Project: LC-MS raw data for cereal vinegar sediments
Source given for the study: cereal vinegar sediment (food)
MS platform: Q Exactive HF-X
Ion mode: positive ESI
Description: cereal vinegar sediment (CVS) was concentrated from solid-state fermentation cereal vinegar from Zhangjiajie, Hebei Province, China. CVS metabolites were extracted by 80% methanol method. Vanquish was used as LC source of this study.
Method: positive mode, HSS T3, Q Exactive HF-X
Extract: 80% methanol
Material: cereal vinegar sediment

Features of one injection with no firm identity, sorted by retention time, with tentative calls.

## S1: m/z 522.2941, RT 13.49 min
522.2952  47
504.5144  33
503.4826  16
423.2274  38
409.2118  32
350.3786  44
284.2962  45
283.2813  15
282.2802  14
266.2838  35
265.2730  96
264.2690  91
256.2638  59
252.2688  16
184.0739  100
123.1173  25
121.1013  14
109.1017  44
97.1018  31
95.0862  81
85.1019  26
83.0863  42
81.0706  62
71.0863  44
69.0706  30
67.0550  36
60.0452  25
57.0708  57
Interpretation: Low-mass fragments fit 123.1173 C9H15+, 121.1013 C9H13+, 109.1017 C8H13+, 97.1018 C7H13+, 95.0862 C7H11+, 85.1019 C6H13+, 83.0863 C6H11+, 81.0706 C6H9+, 71.0863 C5H11+, 69.0706 C5H9+, 67.0550 C5H7+, 60.0452 C2H6NO+.

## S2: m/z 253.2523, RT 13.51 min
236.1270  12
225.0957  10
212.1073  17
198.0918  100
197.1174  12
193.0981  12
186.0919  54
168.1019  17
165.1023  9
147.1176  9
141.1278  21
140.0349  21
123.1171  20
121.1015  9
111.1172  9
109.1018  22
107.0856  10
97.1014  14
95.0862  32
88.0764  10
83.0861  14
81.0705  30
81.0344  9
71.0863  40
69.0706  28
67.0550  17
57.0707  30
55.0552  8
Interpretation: The ion is C17H33O+. Estimated probability 0.95.
Peaks: 55.0552: C4H7+ (loss of C13H26O) | 57.0707: C4H9+ (loss of C13H24O) | 67.0550: C5H7+ (loss of C12H26O) | 69.0706: C5H9+ (loss of C12H24O) | 71.0863: C5H11+ (loss of C12H22O) | 81.0705: C6H9+ (loss of C11H24O) | 83.0861: C6H11+ (loss of C11H22O) | 95.0862: C7H11+ (loss of C10H22O) | 97.1014: C7H13+ (loss of C10H20O) | 107.0856: C8H11+ (loss of C9H22O) | 109.1018: C8H13+ (loss of C9H20O) | 111.1172: C8H15+ (loss of C9H18O) | 121.1015: C9H13+ (loss of C8H20O) | 123.1171: C9H15+ (loss of C8H18O) | 141.1278: C9H17O+ (loss of C8H16)

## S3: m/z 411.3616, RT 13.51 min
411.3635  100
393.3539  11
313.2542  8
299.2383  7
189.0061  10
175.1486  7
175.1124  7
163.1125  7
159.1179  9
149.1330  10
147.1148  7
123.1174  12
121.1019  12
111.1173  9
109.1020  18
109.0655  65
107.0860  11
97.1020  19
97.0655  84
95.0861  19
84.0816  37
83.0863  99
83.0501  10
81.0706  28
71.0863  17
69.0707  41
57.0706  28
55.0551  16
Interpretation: Losses from the precursor: H2O to 393.3539. Low-mass fragments fit 163.1125 C11H15O+, 159.1179 C12H15+, 149.1330 C11H17+, 123.1174 C9H15+, 121.1019 C9H13+, 111.1173 C8H15+, 109.1020 C8H13+, 109.0655 C7H9O+, 107.0860 C8H11+, 97.1020 C7H13+, 97.0655 C6H9O+, 95.0861 C7H11+, 84.0816 C5H10N+, 83.0863 C6H11+, 83.0501 C5H7O+, 81.0706 C6H9+, 71.0863 C5H11+, 69.0707 C5H9+, 57.0706 C4H9+. Often a marker: 84.0816 (lysine or pipecolate immonium); isomers are possible.

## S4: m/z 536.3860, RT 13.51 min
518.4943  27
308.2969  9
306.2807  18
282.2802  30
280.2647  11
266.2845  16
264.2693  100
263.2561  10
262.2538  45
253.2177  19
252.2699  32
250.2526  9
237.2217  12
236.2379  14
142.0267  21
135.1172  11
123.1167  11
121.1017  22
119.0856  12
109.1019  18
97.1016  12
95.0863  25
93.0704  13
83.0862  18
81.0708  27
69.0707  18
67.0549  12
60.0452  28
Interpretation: Ranked ion formulas (unconfirmed): C31H55NO4P+ (score 0.79, explains 95%). If right, neutral C31H54NO4P, [M+H]+. If C31H55NO4P+: fragments: 308.2969 C20H38NO+, 306.2807 C20H36NO+, 282.2802 C18H36NO+, 280.2647 C18H34NO+, 266.2845 C18H36N+, 264.2693 C18H34N+, 262.2538 C18H32N+, 252.2699 C17H34N+, 237.2217 C16H29O+, 236.2379 C16H30N+, 142.0267 C2H9NO4P+, 135.1172 C10H15+, 123.1167 C9H15+, 121.1017 C9H13+, 119.0856 C9H11+, 109.1019 C8H13+, 97.1016 C7H13+, 95.0863 C7H11+, 93.0704 C7H9+, 83.0862 C6H11+, 81.0708 C6H9+, 69.0707 C5H9+, 67.0549 C5H7+, 60.0452 C2H6NO+.

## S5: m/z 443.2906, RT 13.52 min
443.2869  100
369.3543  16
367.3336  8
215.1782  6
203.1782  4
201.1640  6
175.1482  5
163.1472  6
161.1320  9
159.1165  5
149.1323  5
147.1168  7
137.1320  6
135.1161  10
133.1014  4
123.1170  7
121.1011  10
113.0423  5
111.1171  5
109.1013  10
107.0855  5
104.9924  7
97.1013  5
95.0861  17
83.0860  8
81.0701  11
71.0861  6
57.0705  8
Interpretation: Low-mass fragments fit 133.1014 C10H13+, 123.1170 C9H15+, 121.1011 C9H13+, 111.1171 C8H15+, 109.1013 C8H13+, 107.0855 C8H11+, 97.1013 C7H13+, 95.0861 C7H11+, 83.0860 C6H11+, 81.0701 C6H9+, 71.0861 C5H11+, 57.0705 C4H9+.

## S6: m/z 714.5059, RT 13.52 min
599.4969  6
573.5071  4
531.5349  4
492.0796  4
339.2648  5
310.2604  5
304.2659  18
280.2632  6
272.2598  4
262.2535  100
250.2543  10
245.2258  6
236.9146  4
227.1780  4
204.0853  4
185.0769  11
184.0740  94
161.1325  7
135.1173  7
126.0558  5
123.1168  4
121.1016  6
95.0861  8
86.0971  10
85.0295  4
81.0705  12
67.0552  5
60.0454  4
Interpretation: Ion formula probably C39H73NO8P+. Likely class: Glycerophospholipids. Estimated probability 0.74.
Peaks: 60.0454: C2H6NO+ | 67.0552: C5H7+ | 81.0705: C6H9+ | 86.0971: C5H12N+ | 95.0861: C7H11+ | 121.1016: C9H13+ | 123.1168: C9H15+ | 126.0558: C6H8NO2+ | 135.1173: C10H15+ | 161.1325: C12H17+ | 184.0740: C5H15NO4P+ | 250.2543: C17H32N+ | 262.2535: C18H32N+ | 272.2598: C16H34NO2+ | 304.2659: C20H34NO+

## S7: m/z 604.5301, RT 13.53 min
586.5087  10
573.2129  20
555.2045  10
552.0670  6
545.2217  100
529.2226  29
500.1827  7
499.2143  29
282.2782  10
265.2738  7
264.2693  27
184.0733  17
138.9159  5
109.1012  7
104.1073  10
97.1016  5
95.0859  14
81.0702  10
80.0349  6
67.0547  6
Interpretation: Low-mass fragments fit 109.1012 C8H13+, 104.1073 C5H14NO+, 97.1016 C7H13+, 95.0859 C7H11+, 81.0702 C6H9+, 67.0547 C5H7+.

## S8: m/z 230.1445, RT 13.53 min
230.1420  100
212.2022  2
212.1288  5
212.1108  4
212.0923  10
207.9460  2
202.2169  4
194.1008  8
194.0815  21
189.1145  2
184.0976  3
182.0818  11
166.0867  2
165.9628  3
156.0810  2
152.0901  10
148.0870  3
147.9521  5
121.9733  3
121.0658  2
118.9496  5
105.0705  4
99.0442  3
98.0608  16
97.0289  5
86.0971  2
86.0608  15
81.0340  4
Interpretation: Not annotated.

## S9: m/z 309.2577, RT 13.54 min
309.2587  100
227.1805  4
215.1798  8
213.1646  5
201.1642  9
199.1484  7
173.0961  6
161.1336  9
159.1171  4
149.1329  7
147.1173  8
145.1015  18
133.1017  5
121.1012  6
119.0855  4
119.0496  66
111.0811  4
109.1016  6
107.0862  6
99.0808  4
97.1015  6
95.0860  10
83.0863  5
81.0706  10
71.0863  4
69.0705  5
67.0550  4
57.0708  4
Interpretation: Low-mass fragments fit 161.1336 C12H17+, 159.1171 C12H15+, 149.1329 C11H17+, 147.1173 C11H15+, 145.1015 C11H13+, 133.1017 C10H13+, 121.1012 C9H13+, 119.0855 C9H11+, 109.1016 C8H13+, 107.0862 C8H11+, 99.0808 C6H11O+, 97.1015 C7H13+, 95.0860 C7H11+, 83.0863 C6H11+, 81.0706 C6H9+, 71.0863 C5H11+, 69.0705 C5H9+, 67.0550 C5H7+.

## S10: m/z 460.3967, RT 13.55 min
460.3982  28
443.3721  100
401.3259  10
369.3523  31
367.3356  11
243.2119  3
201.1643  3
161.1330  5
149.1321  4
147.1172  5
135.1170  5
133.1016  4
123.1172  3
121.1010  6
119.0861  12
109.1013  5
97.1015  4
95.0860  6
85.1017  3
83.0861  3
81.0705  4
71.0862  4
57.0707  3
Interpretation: Ion formula probably C30H54NS+. Estimated probability 0.81.
Peaks: 71.0862: C5H11+ | 95.0860: C7H11+ | 109.1013: C8H13+ | 119.0861: C9H11+ | 121.1010: C9H13+ | 135.1170: C10H15+ | 147.1172: C11H15+ | 161.1330: C12H17+ | 369.3523: C27H45+ (loss of C3H9NS) | 401.3259: C27H45S+ (loss of C3H9N) | 443.3721: C30H51S+ (loss of NH3) | 460.3982: C30H54NS+ precursor

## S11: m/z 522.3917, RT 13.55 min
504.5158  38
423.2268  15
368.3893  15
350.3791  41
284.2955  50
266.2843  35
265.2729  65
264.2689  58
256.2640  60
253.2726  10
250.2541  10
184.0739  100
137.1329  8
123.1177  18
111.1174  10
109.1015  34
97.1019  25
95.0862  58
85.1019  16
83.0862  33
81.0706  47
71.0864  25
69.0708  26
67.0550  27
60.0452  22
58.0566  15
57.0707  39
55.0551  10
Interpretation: Low-mass fragments fit 137.1329 C10H17+, 123.1177 C9H15+, 111.1174 C8H15+, 109.1015 C8H13+, 97.1019 C7H13+, 95.0862 C7H11+, 85.1019 C6H13+, 83.0862 C6H11+, 81.0706 C6H9+, 71.0864 C5H11+, 67.0550 C5H7+, 60.0452 C2H6NO+, 57.0707 C4H9+, 55.0551 C4H7+.

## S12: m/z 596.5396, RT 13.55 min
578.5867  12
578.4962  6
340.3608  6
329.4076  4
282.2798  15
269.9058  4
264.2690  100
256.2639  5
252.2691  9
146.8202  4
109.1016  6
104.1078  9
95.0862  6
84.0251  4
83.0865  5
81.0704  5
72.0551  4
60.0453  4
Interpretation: A weak lead: Cer 40:5;O2, C40H71NO3, [M+H-H2O]+. Estimated probability 0.57.
Peaks: 60.0453: C2H6NO+ | 81.0704: C6H9+ | 83.0865: C6H11+ | 95.0862: C7H11+ | 104.1078: C5H14NO+ | 109.1016: C8H13+ | 252.2691: C17H34N+ | 256.2639: C16H34NO+ | 264.2690: C18H34N+ | 282.2798: C18H36NO+

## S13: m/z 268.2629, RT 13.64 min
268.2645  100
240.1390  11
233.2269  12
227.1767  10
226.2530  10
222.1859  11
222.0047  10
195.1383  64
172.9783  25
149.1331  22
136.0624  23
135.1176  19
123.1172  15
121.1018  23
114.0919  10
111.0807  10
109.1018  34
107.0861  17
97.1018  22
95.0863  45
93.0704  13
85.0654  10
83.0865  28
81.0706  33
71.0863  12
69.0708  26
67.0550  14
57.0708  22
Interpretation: Ion formula probably C17H34NO+. A better scan would help confirm this. Estimated probability 0.86.
Peaks: 57.0708: C4H9+ | 67.0550: C5H7+ | 69.0708: C5H9+ (loss of C12H25NO) | 71.0863: C5H11+ (loss of C12H23NO) | 81.0706: C6H9+ (loss of C11H25NO) | 83.0865: C6H11+ (loss of C11H23NO) | 85.0654: C5H9O+ (loss of C12H25N) | 93.0704: C7H9+ (loss of C10H25NO) | 95.0863: C7H11+ (loss of C10H23NO) | 97.1018: C7H13+ (loss of C10H21NO) | 107.0861: C8H11+ (loss of C9H23NO) | 109.1018: C8H13+ (loss of C9H21NO) | 111.0807: C7H11O+ (loss of C10H23N) | 114.0919: C6H12NO+ (loss of C11H22) | 121.1018: C9H13+ (loss of C8H21NO) | 123.1172: C9H15+ (loss of C8H19NO) | 135.1176: C10H15+ (loss of C7H19NO) | 226.2530: C15H32N+ (loss of C2H2O) | 233.2269: C17H29+ (loss of H2O + NH3) | 268.2645: C17H34NO+ precursor

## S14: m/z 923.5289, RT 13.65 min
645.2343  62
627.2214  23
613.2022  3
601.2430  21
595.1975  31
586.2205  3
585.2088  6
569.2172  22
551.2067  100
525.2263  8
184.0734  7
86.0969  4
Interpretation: Ion formula probably C55H72N4NaO7+. Estimated probability 0.62.
Peaks: 525.2263: C31H34NaO6+ | 569.2172: C33H30N4NaO4+ | 595.1975: C34H28N4NaO5+ | 601.2430: C34H34N4NaO5+ | 645.2343: C35H34N4NaO7+

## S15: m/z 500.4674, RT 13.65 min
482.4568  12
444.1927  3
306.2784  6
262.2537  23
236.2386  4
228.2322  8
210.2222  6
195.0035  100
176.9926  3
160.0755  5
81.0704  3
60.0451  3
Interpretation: Ion formula probably C30H62NO4+.

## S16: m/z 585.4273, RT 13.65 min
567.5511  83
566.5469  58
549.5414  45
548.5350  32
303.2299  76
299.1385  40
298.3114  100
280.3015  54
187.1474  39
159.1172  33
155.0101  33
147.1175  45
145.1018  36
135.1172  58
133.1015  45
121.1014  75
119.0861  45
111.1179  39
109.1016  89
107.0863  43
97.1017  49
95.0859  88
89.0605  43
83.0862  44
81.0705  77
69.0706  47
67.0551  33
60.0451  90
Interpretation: Low-mass fragments fit 159.1172 C12H15+, 147.1175 C11H15+, 145.1018 C11H13+, 135.1172 C10H15+, 133.1015 C10H13+, 121.1014 C9H13+, 119.0861 C9H11+, 111.1179 C8H15+, 109.1016 C8H13+, 107.0863 C8H11+, 97.1017 C7H13+, 95.0859 C7H11+, 89.0605 C4H9O2+, 83.0862 C6H11+, 81.0705 C6H9+, 69.0706 C5H9+, 67.0551 C5H7+, 60.0451 C2H6NO+. Often a marker: 89.0605 (polyethylene glycol unit); isomers are possible.

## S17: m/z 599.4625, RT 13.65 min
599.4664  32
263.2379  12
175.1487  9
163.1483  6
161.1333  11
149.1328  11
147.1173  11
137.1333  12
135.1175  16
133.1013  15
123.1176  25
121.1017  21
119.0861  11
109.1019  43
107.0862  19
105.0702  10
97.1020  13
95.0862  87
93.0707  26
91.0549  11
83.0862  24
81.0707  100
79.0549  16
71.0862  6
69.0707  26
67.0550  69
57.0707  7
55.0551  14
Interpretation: Ion formula probably C36H64NaO5+.
Peaks: 55.0551: C4H7+ | 57.0707: C4H9+ | 67.0550: C5H7+ | 69.0707: C5H9+ | 71.0862: C5H11+ | 79.0549: C6H7+ | 81.0707: C6H9+ | 83.0862: C6H11+ | 91.0549: C7H7+ | 93.0707: C7H9+ | 95.0862: C7H11+ | 97.1020: C7H13+ | 105.0702: C8H9+ | 107.0862: C8H11+ | 109.1019: C8H13+ | 119.0861: C9H11+ | 121.1017: C9H13+ | 123.1176: C9H15+ | 133.1013: C10H13+ | 135.1175: C10H15+ | 137.1333: C10H17+ | 147.1173: C11H15+ | 149.1328: C11H17+ | 161.1333: C12H17+ | 163.1483: C12H19+ | 175.1487: C13H19+ | 263.2379: C18H31O+ | 599.4664: C36H64NaO5+ precursor

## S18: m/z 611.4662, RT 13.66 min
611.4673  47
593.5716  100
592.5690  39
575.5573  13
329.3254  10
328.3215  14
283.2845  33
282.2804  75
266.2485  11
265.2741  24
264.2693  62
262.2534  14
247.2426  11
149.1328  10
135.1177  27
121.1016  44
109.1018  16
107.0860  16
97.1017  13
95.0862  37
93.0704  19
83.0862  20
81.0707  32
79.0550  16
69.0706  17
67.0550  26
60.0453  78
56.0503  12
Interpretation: Ion formula probably C39H63O5+. This spectrum alone may not be enough to confirm it. Some main peaks are unassigned, so the spectrum may be mixed.

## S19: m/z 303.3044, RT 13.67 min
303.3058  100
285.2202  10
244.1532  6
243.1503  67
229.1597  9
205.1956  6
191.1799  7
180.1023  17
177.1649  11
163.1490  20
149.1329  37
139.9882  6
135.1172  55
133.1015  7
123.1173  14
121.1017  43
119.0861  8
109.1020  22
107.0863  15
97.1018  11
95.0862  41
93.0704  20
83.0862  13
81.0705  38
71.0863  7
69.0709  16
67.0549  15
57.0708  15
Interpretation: The ion is C22H39+. May be an in-source fragment. Estimated probability 0.98.
Peaks: 57.0708: C4H9+ | 67.0549: C5H7+ | 69.0709: C5H9+ | 71.0863: C5H11+ | 81.0705: C6H9+ | 83.0862: C6H11+ | 93.0704: C7H9+ | 95.0862: C7H11+ | 97.1018: C7H13+ | 107.0863: C8H11+ (loss of C14H28) | 109.1020: C8H13+ (loss of C14H26) | 119.0861: C9H11+ (loss of C13H28) | 121.1017: C9H13+ (loss of C13H26) | 123.1173: C9H15+ (loss of C13H24) | 133.1015: C10H13+ (loss of C12H26) | 135.1172: C10H15+ (loss of C12H24) | 149.1329: C11H17+ (loss of C11H22) | 163.1490: C12H19+ (loss of C10H20) | 177.1649: C13H21+ (loss of C9H18) | 191.1799: C14H23+ (loss of C8H16) | 205.1956: C15H25+ (loss of C7H14) | 303.3058: C22H39+ precursor
